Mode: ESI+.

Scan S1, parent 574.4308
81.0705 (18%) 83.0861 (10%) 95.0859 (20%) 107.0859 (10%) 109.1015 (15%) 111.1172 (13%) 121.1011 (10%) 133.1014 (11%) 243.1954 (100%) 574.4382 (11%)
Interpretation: Ion C31H60NO8+, likely [M+NH4]+ of C31H56O8; structure open. (p = 0.81). Retention 758 s.
Assigned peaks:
- 574.4382: C31H60NO8+ precursor
- 243.1954: C14H27O3+
- 133.1014: C10H13+
- 121.1011: C9H13+
- 111.1172: C8H15+
- 109.1015: C8H13+
- 107.0859: C8H11+
- 95.0859: C7H11+
- 83.0861: C6H11+
- 81.0705: C6H9+

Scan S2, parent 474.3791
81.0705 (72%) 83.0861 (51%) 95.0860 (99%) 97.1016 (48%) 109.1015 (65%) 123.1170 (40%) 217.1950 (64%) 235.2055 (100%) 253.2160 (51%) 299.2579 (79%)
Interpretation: Best ion formula, uncertain: C26H52NO6+. This spectrum alone may not be enough to confirm it. (p = 0.74). Retention 760 s.
Assigned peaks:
- 299.2579: C18H35O3+
- 253.2160: C16H29O2+
- 235.2055: C16H27O+
- 217.1950: C16H25+
- 123.1170: C9H15+
- 109.1015: C8H13+
- 97.1016: C7H13+
- 95.0860: C7H11+
- 83.0861: C6H11+
- 81.0705: C6H9+

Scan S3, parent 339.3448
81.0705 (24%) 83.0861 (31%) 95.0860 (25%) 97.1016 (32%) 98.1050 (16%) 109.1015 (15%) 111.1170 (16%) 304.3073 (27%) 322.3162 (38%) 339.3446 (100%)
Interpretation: Precursor loses H2O + NH3 to 304.3073. Low-mass fragments fit 111.1170 C8H15+, 109.1015 C8H13+, 97.1016 C7H13+, 95.0860 C7H11+, 83.0861 C6H11+, 81.0705 C6H9+. No formula scored well. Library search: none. Retention 761 s.

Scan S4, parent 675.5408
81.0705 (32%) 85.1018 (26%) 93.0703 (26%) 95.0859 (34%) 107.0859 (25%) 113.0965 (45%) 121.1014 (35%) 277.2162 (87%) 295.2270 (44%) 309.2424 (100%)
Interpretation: Formula candidates: C38H75O9+, score 0.87. The first would be C38H74O9 as [M+H]+. If C38H75O9+: main product ions: 309.2424 C19H33O3+, 295.2270 C18H31O3+, 277.2162 C18H29O2+, 121.1014 C9H13+, 113.0965 C7H13O+, 107.0859 C8H11+, 95.0859 C7H11+, 93.0703 C7H9+, 85.1018 C6H13+, 81.0705 C6H9+. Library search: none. Retention 761 s.

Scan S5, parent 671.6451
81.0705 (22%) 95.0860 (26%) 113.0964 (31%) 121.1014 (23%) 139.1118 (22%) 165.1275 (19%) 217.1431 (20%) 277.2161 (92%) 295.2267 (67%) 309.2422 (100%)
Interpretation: Best ion formula, uncertain: C44H83N2O2+. Another ion of the same compound would help confirm this. (p = 0.88). Retention 762 s.
Assigned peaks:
- 277.2161: C18H29O2+
- 165.1275: C11H17O+
- 139.1118: C9H15O+
- 121.1014: C9H13+
- 113.0964: C7H13O+
- 95.0860: C7H11+
- 81.0705: C6H9+

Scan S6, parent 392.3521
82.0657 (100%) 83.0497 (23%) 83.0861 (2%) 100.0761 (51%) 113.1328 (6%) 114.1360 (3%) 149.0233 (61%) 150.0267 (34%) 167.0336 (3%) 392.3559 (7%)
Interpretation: Low-mass fragments fit 149.0233 C8H5O3+, 113.1328 C8H17+, 100.0761 C5H10NO+, 83.0497 C5H7O+, 82.0657 C5H8N+. Possible markers: 149.0233 (phthalate). No formula scored well. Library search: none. Retention 762 s.

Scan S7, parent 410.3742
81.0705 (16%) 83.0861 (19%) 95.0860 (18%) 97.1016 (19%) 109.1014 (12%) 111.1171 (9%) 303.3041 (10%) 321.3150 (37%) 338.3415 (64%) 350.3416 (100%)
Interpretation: Ion C24H48N3O2+, likely [M+H]+ of C24H47N3O2; structure open. (p = 0.82). Retention 763 s.
Assigned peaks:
- 350.3416: C23H44NO+ (CH4N2O lost)
- 338.3415: C22H44NO+ (C2H4N2O lost)
- 321.3150: C22H41O+ (C2H7N3O lost)
- 111.1171: C8H15+
- 109.1014: C8H13+
- 97.1016: C7H13+
- 95.0860: C7H11+
- 83.0861: C6H11+
- 81.0705: C6H9+

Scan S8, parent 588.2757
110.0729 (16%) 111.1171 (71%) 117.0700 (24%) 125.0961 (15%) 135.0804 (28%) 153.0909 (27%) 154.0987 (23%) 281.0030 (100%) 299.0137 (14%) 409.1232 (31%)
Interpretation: Low-mass fragments fit 135.0804 C9H11O+, 125.0961 C8H13O+, 117.0700 C9H9+, 111.1171 C8H15+. No formula scored well. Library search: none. Retention 764 s.

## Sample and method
Organism listed for the study: Microbiota
MS platform: Q Exactive
Method: Q Exactive
Material: coral reef dissolved organic matter
Title: 190325 TX CU18 MCSMAC MeOH H20 FA
Tags: DOM, Coral Reef
